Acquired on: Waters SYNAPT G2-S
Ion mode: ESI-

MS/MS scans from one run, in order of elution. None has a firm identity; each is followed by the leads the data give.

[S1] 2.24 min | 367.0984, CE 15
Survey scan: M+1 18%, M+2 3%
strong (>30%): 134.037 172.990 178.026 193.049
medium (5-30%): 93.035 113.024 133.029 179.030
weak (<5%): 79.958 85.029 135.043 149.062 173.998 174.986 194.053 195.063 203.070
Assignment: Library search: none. Tentative formulas, best first: C16H19N2O6S- (score 0.15, explains 100%).

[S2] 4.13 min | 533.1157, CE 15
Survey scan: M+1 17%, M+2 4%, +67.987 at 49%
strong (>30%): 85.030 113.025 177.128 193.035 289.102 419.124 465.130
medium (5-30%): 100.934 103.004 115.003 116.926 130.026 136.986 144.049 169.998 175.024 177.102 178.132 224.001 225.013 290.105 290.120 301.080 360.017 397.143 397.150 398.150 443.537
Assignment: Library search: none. Formula: undetermined.

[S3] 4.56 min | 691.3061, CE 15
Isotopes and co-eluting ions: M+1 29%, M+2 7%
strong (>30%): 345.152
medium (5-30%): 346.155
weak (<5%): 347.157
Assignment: The ion at 345.152 would be the monomer if this is a proton-bound dimer. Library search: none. Tentative formulas, best first: C28H51O19- (score 0.30, explains 100%).

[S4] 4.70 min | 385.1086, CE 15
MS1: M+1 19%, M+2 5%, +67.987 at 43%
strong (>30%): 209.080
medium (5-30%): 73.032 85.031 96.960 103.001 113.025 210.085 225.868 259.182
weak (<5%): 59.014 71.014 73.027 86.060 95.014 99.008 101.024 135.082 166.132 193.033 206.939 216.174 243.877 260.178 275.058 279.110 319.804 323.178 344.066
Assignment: Ion formula probably C13H17N6O8-.
Annotated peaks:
  279.110: C12H15N4O4- (CH2N2O4 lost)
  209.080: C7H9N6O2- (C6H8O6 lost)
  113.025: C5H5O3-
  95.014: C5H3O2-
  86.060: C4H8NO-
  85.031: C4H5O2-

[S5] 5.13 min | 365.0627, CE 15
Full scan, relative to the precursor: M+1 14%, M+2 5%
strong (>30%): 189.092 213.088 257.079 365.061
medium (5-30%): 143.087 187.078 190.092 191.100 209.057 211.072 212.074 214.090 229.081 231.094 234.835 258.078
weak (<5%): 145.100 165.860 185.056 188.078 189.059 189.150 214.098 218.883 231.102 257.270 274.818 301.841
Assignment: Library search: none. Tentative formulas, best first: C16H17N2O4S2- (score 0.33, explains 85%).

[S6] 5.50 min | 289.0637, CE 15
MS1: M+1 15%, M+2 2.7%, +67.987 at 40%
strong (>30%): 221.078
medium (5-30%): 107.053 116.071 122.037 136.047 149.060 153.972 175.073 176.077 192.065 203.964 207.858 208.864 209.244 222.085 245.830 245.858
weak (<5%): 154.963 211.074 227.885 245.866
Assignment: Ion formula probably C8H14N2NaO8-. This ion alone may not settle the call.
Annotated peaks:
  221.078: C7H13N2O6- (CHNaO2 lost)
  175.073: C6H11N2O4- (C2H3NaO4 lost)
  149.060: C7H10NaO2- (CH4N2O6 lost)
  116.071: C5H10NO2- (C3H4NNaO6 lost)

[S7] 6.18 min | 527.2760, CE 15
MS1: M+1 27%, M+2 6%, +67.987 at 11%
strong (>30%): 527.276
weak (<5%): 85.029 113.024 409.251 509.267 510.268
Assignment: Ion formula probably C27H41O10-. The selected precursor is its M+2 isotope peak.

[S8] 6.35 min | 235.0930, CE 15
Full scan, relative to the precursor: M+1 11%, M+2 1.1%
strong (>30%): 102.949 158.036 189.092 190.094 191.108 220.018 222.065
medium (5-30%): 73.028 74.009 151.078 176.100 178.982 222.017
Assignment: Ion formula probably C11H16NaO4-. This ion alone may not settle the call. Some main peaks are unassigned, so the spectrum may be mixed.

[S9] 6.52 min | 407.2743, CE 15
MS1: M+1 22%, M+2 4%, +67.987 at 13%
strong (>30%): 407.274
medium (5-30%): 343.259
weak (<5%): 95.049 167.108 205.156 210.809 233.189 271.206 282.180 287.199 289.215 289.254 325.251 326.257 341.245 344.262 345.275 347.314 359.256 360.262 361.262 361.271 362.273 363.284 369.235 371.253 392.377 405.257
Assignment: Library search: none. Tentative formulas, best first: C19H39N2O7- (score 0.37, explains 74%). Mass differences fit 2 H2O to 371.253, CO2 to 363.284, CH2O2 to 361.271, CH2O2 + H2O to 343.259.

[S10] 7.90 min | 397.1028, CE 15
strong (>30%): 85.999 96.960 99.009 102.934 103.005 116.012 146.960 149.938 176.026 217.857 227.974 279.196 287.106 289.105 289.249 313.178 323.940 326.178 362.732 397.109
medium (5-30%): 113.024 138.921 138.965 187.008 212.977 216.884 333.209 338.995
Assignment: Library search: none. Formula: undetermined. The spectrum may be mixed.

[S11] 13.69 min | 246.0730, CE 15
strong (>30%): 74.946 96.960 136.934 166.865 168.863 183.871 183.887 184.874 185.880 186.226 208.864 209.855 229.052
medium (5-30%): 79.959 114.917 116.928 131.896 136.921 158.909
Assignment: Reads as multiply charged ion. This ion alone may not settle the call.
